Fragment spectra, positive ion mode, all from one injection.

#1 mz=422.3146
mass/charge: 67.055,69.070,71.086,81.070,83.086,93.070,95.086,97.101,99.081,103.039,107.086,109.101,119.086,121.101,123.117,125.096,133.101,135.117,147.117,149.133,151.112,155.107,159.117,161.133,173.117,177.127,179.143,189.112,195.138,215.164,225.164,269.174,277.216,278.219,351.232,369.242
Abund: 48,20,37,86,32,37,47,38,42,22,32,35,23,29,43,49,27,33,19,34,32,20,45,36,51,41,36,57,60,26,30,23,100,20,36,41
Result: Likely the lipid MG 18:1;O3 (C21H40O7, [M+NH4]+). Confidence 0.83. Retention time: 223 s.
Peak assignments: 67.055 C5H7+; 69.070 C5H9+; 71.086 C5H11+; 81.070 C6H9+; 83.086 C6H11+; 93.070 C7H9+; 95.086 C7H11+; 97.101 C7H13+; 99.081 C6H11O+; 103.039 C4H7O3+; 107.086 C8H11+; 109.101 C8H13+; 119.086 C9H11+; 123.117 C9H15+; 125.096 C8H13O+; 135.117 C10H15+; 147.117 C11H15+; 149.133 C11H17+; 151.112 C10H15O+; 155.107 C9H15O2+; 159.117 C12H15+; 161.133 C12H17+; 173.117 C9H17O3+; 177.127 C12H17O+; 179.143 C12H19O+; 189.112 C9H17O4+; 195.138 C12H19O2+; 215.164 C12H23O3+; 225.164 C17H21+; 277.216 C18H29O2+

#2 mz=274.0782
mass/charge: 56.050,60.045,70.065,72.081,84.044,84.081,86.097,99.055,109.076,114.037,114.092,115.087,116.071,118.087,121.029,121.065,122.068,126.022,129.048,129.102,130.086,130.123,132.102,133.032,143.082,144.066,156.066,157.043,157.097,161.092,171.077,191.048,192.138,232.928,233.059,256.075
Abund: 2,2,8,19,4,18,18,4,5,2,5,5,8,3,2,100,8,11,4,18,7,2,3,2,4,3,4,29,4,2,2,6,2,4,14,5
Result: Fragments with one fitting formula: 116.071 C5H10NO2+, 84.081 C5H10N+, 72.081 C4H10N+, 70.065 C4H8N+. Possible markers: 84.081 (lysine or pipecolate immonium). No formula scored well. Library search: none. Retention time: 53 s.

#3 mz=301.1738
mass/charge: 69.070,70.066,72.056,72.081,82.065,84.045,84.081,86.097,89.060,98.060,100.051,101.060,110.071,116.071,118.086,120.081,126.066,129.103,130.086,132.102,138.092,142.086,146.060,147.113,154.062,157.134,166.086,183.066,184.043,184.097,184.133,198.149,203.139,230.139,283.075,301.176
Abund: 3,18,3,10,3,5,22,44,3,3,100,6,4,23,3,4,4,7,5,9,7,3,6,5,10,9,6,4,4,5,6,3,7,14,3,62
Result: Ion C14H25N2O5+, likely [M+H]+ of C14H24N2O5; structure open. Class: Carboxylic acids and derivatives. Confidence 0.93. Retention time: 97 s.
Peak assignments: 70.066 C4H8N+; 72.081 C4H10N+; 84.045 C4H6NO+; 84.081 C5H10N+; 86.097 C5H12N+; 101.060 C5H9O2+; 116.071 C5H10NO2+; 120.081 C8H10N+; 129.103 C6H13N2O+; 130.086 C6H12NO2+; 132.102 C6H14NO2+; 138.092 C8H12NO+; 146.060 C9H8NO+; 147.113 C6H15N2O2+; 154.062 C8H10O3+•; 157.134 C8H17N2O+; 166.086 C9H12NO2+; 183.066 C9H11O4+; 184.097 C9H14NO3+; 184.133 C10H18NO2+; 203.139 C9H19N2O3+ (C5H6O2 lost); 230.139 C11H20NO4+ (C3H5NO lost); 301.176 precursor

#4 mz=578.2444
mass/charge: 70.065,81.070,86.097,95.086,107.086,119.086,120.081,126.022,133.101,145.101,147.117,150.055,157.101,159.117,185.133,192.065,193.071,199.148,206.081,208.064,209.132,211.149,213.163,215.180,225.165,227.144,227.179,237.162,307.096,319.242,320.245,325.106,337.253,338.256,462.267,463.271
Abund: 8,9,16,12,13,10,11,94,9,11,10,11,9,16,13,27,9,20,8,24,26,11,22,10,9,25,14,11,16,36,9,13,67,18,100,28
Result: [M+H-H2O]+ of C26H45NO10S2; a weak lead is 3-Sulfocholyltaurine, CC(CCC(=O)NCCS(=O)(=O)O)C1CCC2C3C(O)CC4CC(OS(=O)(=O)O)CCC4(C)C3CC(O)C12C or something close to it. Class: Steroids and steroid derivatives. Confidence 0.52. Retention time: 180 s.
Peak assignments: 70.065 C4H8N+; 81.070 C6H9+; 86.097 C5H12N+; 95.086 C7H11+; 107.086 C8H11+; 119.086 C9H11+; 120.081 C8H10N+; 126.022 C2H8NO3S+; 145.101 C11H13+; 147.117 C11H15+; 150.055 C8H8NO2+; 157.101 C12H13+; 159.117 C12H15+; 185.133 C14H17+; 192.065 C10H10NO3+; 199.148 C15H19+; 206.081 C11H12NO3+; 208.064 C7H14NO4S+; 209.132 C16H17+; 211.149 C16H19+; 213.163 C16H21+; 215.180 C16H23+; 225.165 C17H21+; 227.144 C16H19O+; 227.179 C17H23+; 307.096 C19H15O4+; 319.242 C24H31+; 337.253 C24H33O+; 462.267 C22H40NO9+
Candidates, with the chance of each: 3-Sulfocholyltaurine, CC(CCC(=O)NCCS(=O)(=O)O)C1CCC2C3C(O)CC4CC(OS(=O)(=O)O)CCC4(C)C3CC(O)C12C as [M+H-H2O]+: 0.20; CC(CCC(=O)NCCS(=O)(=O)O)C1CCC2C3C(OS(=O)(=O)O)CC4CC(O)CCC4(C)C3CC(O)C12C as [M+H-H2O]+: 0.07; CC(CCC(=O)NCCS(=O)(=O)O)C1CCC2C3C(O)C=C4CC(OS(=O)(=O)O)CCC4(C)C3CCC12C as [M+H]+: 0.06; something else: 0.67

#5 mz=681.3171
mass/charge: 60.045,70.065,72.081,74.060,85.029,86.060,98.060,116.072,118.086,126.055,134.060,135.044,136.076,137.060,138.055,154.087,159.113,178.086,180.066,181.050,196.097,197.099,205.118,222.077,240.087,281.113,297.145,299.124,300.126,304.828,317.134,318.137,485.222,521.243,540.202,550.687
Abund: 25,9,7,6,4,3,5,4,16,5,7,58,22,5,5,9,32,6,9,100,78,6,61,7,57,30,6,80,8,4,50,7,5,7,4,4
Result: Fragments with one fitting formula: 118.086 C5H12NO2+, 74.060 C3H8NO+, 72.081 C4H10N+, 70.065 C4H8N+, 60.045 C2H6NO+. No formula scored well. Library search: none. Retention time: 37 s.

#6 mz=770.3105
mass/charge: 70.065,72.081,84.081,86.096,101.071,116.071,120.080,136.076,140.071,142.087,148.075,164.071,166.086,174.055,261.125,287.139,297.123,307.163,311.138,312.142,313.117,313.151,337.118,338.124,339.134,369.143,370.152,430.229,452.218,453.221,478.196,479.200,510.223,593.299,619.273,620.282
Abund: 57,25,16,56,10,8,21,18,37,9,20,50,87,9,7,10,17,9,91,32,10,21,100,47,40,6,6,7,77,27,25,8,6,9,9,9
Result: Fragments with one fitting formula: 120.080 C8H10N+, 116.071 C5H10NO2+, 101.071 C4H9N2O+, 86.096 C5H12N+, 84.081 C5H10N+, 72.081 C4H10N+, 70.065 C4H8N+. Possible markers: 120.080 (phenylalanine immonium), 86.096 (leucine or isoleucine immonium), 84.081 (lysine or pipecolate immonium). No formula scored well. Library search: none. Retention time: 147 s.

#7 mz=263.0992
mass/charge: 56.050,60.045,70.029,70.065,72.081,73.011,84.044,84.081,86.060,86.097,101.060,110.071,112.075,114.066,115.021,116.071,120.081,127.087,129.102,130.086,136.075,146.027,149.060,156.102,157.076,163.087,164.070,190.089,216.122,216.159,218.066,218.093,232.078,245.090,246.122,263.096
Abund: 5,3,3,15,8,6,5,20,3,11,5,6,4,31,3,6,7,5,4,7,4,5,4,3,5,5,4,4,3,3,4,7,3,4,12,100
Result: Neutral losses: H2O to 245.090. Fragments with one fitting formula: 120.081 C8H10N+, 116.071 C5H10NO2+, 86.097 C5H12N+, 86.060 C4H8NO+, 84.081 C5H10N+, 84.044 C4H6NO+, 72.081 C4H10N+, 70.065 C4H8N+, 70.029 C3H4NO+, 60.045 C2H6NO+, 56.050 C3H6N+. Possible markers: 120.081 (phenylalanine immonium), 86.097 (leucine or isoleucine immonium), 84.081 (lysine or pipecolate immonium). No formula scored well. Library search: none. Retention time: 34 s.

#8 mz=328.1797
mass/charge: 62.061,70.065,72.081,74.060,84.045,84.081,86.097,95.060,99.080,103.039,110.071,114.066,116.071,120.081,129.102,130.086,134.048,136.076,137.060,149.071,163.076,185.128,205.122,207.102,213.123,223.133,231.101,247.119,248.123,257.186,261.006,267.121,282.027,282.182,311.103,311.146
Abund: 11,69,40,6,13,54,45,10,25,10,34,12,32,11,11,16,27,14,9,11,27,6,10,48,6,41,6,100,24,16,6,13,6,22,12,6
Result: Fragments with one fitting formula: 120.081 C8H10N+, 116.071 C5H10NO2+, 103.039 C4H7O3+, 95.060 C5H7N2+, 86.097 C5H12N+, 84.081 C5H10N+, 84.045 C4H6NO+, 74.060 C3H8NO+, 72.081 C4H10N+, 70.065 C4H8N+, 62.061 C2H8NO+. Possible markers: 86.097 (leucine or isoleucine immonium), 84.081 (lysine or pipecolate immonium), 70.065 (proline immonium). No formula scored well. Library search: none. Retention time: 90 s.

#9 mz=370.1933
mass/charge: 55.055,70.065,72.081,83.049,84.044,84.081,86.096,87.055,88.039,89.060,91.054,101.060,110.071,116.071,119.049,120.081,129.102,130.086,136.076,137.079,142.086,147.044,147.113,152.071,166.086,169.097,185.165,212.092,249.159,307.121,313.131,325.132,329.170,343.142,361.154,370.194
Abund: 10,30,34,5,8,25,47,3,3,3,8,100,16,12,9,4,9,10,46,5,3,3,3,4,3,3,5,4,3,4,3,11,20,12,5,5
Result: Fragments with one fitting formula: 116.071 C5H10NO2+, 91.054 C7H7+, 86.096 C5H12N+, 84.081 C5H10N+, 84.044 C4H6NO+, 72.081 C4H10N+, 70.065 C4H8N+, 55.055 C4H7+. Possible markers: 86.096 (leucine or isoleucine immonium), 84.081 (lysine or pipecolate immonium), 70.065 (proline immonium). No formula scored well. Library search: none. Retention time: 117 s.

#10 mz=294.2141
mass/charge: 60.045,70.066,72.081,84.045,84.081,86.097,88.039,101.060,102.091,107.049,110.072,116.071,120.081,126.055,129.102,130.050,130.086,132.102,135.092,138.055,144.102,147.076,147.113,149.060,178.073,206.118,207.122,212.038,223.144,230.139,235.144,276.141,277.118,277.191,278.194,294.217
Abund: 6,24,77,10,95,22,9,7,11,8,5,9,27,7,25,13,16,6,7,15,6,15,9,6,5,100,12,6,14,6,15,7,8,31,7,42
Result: Formula candidates: C11H28N5O4+ (score 0.63, explains 80%). If right, neutral C11H27N5O4, [M+H]+. Assuming C11H28N5O4+: main product ions: 147.113 C6H15N2O2+, 147.076 C5H11N2O3+, 144.102 C7H14NO2+, 138.055 C7H8NO2+, 135.092 C8H11N2+, 132.102 C6H14NO2+, 130.086 C6H12NO2+, 130.050 C5H8NO3+, 129.102 C6H13N2O+, 126.055 C6H8NO2+, 120.081 C8H10N+, 116.071 C5H10NO2+, 110.072 C5H8N3+, 107.049 C7H7O+, 102.091 C5H12NO+, 101.060 C5H9O2+, 88.039 C3H6NO2+, 86.097 C5H12N+, 84.081 C5H10N+, 84.045 C4H6NO+, 72.081 C4H10N+, 70.066 C4H8N+, 60.045 C2H6NO+. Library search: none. Retention time: 29 s.

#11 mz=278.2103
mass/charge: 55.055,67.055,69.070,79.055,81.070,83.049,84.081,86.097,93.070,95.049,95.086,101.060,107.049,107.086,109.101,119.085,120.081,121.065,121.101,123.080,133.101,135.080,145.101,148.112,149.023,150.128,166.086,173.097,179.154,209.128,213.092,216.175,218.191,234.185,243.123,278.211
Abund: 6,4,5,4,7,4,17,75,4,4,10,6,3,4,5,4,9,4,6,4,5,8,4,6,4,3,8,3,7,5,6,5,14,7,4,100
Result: Tentative composition C17H28NO2+. Confidence 0.55. Retention time: 158 s.
Peak assignments: 55.055 C4H7+; 67.055 C5H7+; 69.070 C5H9+; 79.055 C6H7+; 81.070 C6H9+; 83.049 C5H7O+; 84.081 C5H10N+; 86.097 C5H12N+; 93.070 C7H9+; 95.049 C6H7O+; 95.086 C7H11+; 101.060 C5H9O2+; 107.049 C7H7O+; 107.086 C8H11+; 109.101 C8H13+; 119.085 C9H11+; 120.081 C8H10N+; 121.065 C8H9O+; 123.080 C8H11O+; 135.080 C9H11O+; 145.101 C11H13+; 148.112 C10H14N+; 150.128 C10H16N+; 166.086 C9H12NO2+; 216.175 C15H22N+ (C2H6O2 lost); 218.191 C15H24N+ (C2H4O2 lost); 234.185 C15H24NO+ (C2H4O lost); 278.211 precursor

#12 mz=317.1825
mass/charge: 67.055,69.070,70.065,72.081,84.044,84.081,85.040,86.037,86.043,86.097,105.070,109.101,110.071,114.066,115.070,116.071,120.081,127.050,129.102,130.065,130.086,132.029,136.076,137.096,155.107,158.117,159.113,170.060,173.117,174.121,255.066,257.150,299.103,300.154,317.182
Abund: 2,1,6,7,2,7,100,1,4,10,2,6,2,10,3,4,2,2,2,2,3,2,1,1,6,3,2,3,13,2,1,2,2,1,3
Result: Formula candidates: C13H25N4O5+ (score 0.72, explains 90%). If right, neutral C13H24N4O5, [M+H]+. Assuming C13H25N4O5+: fragment formulas: 173.117 C9H17O3+, 155.107 C9H15O2+, 116.071 C5H10NO2+, 114.066 C4H8N3O+, 109.101 C8H13+, 86.097 C5H12N+, 85.040 C3H5N2O+, 84.081 C5H10N+, 72.081 C4H10N+, 70.065 C4H8N+. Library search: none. Retention time: 110 s.

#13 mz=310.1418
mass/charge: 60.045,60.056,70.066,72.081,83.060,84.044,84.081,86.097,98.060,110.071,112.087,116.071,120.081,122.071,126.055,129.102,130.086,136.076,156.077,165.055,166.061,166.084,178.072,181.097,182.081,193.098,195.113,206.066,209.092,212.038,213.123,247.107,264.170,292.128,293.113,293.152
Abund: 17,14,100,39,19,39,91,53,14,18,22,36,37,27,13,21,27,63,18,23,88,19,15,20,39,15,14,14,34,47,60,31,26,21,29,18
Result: [M+H]+ of C14H19N3O5; a weak lead is Gln-Tyr, NC(=O)CCC(N)C(=O)NC(Cc1ccc(O)cc1)C(=O)O or something close to it. Confidence 0.52. Retention time: 31 s.
Peak assignments: 60.045 C2H6NO+; 70.066 C4H8N+; 72.081 C4H10N+; 83.060 C4H7N2+; 84.044 C4H6NO+; 84.081 C5H10N+; 86.097 C5H12N+; 98.060 C5H8NO+; 110.071 C5H8N3+; 112.087 C5H10N3+; 116.071 C5H10NO2+; 120.081 C8H10N+; 122.071 C6H8N3+; 126.055 C6H8NO2+; 129.102 C6H13N2O+; 130.086 C6H12NO2+; 136.076 C8H10NO+; 156.077 C6H10N3O2+; 165.055 C9H9O3+; 166.061 C7H8N3O2+; 178.072 C6H12NO5+; 181.097 C9H13N2O2+; 182.081 C9H12NO3+; 193.098 C10H13N2O2+; 195.113 C10H15N2O2+; 209.092 C10H13N2O3+; 213.123 C10H17N2O3+ (C4H3NO2 lost); 247.107 C13H15N2O3+ (CH5NO2 lost); 292.128 C14H18N3O4+ (H2O lost); 293.113 C14H17N2O5+ (NH3 lost)
Candidates for C14H19N3O5 [M+H]+, with the chance of each: Gln-Tyr, NC(=O)CCC(N)C(=O)NC(Cc1ccc(O)cc1)C(=O)O: 0.41; something else: 0.59

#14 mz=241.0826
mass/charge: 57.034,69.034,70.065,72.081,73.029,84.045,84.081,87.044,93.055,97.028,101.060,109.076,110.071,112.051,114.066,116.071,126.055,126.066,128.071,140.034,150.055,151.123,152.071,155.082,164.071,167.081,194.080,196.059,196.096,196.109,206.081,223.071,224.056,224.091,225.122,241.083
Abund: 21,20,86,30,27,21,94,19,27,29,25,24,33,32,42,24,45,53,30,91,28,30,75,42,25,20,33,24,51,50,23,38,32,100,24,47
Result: Neutral losses: NH3 to 224.056, H2O to 223.071, C2H2O3 to 167.081, C3H2O3 to 155.082. Fragments with one fitting formula: 140.034 C6H6NO3+, 116.071 C5H10NO2+, 109.076 C6H9N2+, 93.055 C3H9O3+, 87.044 C4H7O2+, 84.081 C5H10N+, 84.045 C4H6NO+, 73.029 C3H5O2+, 72.081 C4H10N+, 70.065 C4H8N+, 69.034 C4H5O+, 57.034 C3H5O+. Possible markers: 84.081 (lysine or pipecolate immonium), 84.045 (glutamate or glutamine fragment), 70.065 (proline immonium). No formula scored well. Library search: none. Retention time: 21 s.

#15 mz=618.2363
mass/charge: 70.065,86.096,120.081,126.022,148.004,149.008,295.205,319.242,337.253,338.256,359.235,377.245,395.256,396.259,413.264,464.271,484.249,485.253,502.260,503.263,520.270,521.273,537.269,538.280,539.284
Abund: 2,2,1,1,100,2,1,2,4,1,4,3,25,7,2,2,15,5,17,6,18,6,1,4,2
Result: [M+Na]+ of C26H45NO10S2; a weak lead is 3-Sulfocholyltaurine, CC(CCC(=O)NCCS(=O)(=O)O)C1CCC2C3C(O)CC4CC(OS(=O)(=O)O)CCC4(C)C3CC(O)C12C or something close to it. Class: Steroids and steroid derivatives. Confidence 0.52. Retention time: 178 s.
Peak assignments: 520.270 C26H43NNaO6S+ (H2O4S lost); 538.280 C26H45NNaO7S+ (SO3 lost)
Candidates for C26H45NO10S2 [M+Na]+, with the chance of each: 3-Sulfocholyltaurine, CC(CCC(=O)NCCS(=O)(=O)O)C1CCC2C3C(O)CC4CC(OS(=O)(=O)O)CCC4(C)C3CC(O)C12C: 0.14; CC(CCC(=O)NCCS(=O)(=O)O)C1CCC2C3C(OS(=O)(=O)O)CC4CC(O)CCC4(C)C3CC(O)C12C: 0.09; CC(CCC(=O)NCCS(=O)(=O)O)C1CCC2C3C(OS(=O)(=O)O)C(O)C4CC(O)CCC4(C)C3CCC12C: 0.07; something else: 0.70

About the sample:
Organism: Mus musculus
MS platform: Q Exactive
Preparation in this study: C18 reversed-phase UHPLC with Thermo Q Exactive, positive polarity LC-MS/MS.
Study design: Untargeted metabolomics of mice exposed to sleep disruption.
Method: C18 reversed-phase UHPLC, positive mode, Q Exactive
Strain: C57BL/6N
Treatment: sleep disruption (group not specified)
Project: ONR MouseStudy
Repository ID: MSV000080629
